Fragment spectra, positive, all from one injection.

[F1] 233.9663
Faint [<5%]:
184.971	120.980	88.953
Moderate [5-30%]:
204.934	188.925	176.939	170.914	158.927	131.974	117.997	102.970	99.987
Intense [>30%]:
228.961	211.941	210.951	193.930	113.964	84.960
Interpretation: Likely inorganic or metal-containing ion. (p = 0.80). Elutes at 725 s.

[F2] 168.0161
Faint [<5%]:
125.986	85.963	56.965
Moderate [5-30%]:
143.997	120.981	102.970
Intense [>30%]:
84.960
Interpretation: Likely inorganic or metal-containing ion. (p = 0.80). Elutes at 725 s.

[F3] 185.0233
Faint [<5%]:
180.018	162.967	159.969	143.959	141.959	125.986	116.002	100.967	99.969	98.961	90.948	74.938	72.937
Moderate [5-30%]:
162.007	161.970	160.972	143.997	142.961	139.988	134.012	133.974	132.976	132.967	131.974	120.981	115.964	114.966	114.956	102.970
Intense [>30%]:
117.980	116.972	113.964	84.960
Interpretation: Likely inorganic or metal-containing ion. (p = 0.80). Elutes at 726 s.

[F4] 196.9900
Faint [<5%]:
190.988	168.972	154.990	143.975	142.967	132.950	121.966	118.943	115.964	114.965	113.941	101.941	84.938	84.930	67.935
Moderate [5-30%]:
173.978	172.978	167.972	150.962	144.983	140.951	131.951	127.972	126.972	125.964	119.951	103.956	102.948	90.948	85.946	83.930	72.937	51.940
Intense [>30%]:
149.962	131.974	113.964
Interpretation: Likely inorganic or metal-containing ion. (p = 0.80). Elutes at 726 s.

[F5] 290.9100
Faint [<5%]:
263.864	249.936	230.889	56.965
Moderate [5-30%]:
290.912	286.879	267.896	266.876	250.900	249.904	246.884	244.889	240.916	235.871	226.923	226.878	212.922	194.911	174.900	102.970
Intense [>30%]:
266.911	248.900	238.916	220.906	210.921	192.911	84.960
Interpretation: Likely inorganic or metal-containing ion. (p = 0.80). Elutes at 726 s.

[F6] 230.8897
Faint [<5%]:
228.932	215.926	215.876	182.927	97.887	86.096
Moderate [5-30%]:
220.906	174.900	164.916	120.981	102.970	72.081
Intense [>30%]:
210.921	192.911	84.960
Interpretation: Likely inorganic or metal-containing ion. (p = 0.80). Elutes at 727 s.

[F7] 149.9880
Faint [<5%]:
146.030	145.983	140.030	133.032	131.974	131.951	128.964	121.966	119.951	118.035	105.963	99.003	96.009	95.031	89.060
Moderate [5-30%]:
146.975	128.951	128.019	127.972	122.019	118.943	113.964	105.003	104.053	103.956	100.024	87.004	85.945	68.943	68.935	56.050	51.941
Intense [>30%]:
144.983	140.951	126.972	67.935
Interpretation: Likely inorganic or metal-containing ion. (p = 0.80). Elutes at 727 s.

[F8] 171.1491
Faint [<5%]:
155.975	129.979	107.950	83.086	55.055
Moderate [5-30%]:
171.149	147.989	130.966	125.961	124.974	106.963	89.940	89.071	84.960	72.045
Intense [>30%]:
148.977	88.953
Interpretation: Best ion formula, uncertain: C9H19N2O+. Much of the strong signal is not assigned to this ion. Elutes at 727 s.

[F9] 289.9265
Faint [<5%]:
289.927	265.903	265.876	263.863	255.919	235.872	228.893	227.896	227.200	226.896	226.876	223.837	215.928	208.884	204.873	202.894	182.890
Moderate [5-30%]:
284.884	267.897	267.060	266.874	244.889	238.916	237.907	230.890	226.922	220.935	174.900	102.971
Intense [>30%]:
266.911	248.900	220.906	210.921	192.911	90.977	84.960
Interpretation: Likely inorganic or metal-containing ion. (p = 0.80). Elutes at 728 s.

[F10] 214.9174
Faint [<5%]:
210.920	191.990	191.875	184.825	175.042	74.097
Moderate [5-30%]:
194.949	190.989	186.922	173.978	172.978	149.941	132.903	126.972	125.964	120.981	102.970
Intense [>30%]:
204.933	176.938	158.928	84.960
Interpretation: Likely inorganic or metal-containing ion. (p = 0.80). Elutes at 728 s.

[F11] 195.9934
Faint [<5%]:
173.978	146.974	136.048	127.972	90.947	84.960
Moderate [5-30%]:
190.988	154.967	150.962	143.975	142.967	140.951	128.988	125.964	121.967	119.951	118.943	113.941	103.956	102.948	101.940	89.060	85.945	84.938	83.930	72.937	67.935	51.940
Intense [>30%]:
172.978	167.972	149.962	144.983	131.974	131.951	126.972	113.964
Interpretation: Likely inorganic or metal-containing ion. (p = 0.80). Elutes at 729 s.

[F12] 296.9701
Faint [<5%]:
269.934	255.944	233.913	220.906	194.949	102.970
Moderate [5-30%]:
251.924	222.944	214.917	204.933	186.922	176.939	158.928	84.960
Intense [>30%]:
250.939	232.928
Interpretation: Likely inorganic or metal-containing ion. (p = 0.80). Elutes at 729 s.

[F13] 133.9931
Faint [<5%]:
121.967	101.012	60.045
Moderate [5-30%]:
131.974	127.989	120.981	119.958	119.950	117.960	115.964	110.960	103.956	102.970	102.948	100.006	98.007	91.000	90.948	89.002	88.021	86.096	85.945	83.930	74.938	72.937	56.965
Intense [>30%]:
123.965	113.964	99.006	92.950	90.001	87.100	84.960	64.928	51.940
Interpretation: Likely inorganic or metal-containing ion. This scan alone may not settle the call. (p = 0.78). Elutes at 730 s.

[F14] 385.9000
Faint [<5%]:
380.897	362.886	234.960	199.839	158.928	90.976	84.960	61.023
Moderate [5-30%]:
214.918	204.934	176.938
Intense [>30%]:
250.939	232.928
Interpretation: Likely inorganic or metal-containing ion. (p = 0.80). Elutes at 730 s.

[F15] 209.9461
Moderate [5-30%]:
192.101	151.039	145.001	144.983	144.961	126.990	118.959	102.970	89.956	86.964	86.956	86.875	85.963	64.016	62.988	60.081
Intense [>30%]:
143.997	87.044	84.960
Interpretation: Likely inorganic or metal-containing ion. (p = 0.80). Elutes at 731 s.

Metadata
Species: Homo sapiens
Acquired on: Q Exactive
Preparation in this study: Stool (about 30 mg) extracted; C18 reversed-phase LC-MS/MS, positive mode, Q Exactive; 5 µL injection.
Run details: method: C18 reversed-phase, positive mode, Q Exactive; clinical group: inflammatory bowel disease; material: feces
Study: SEED - Hyperbaric
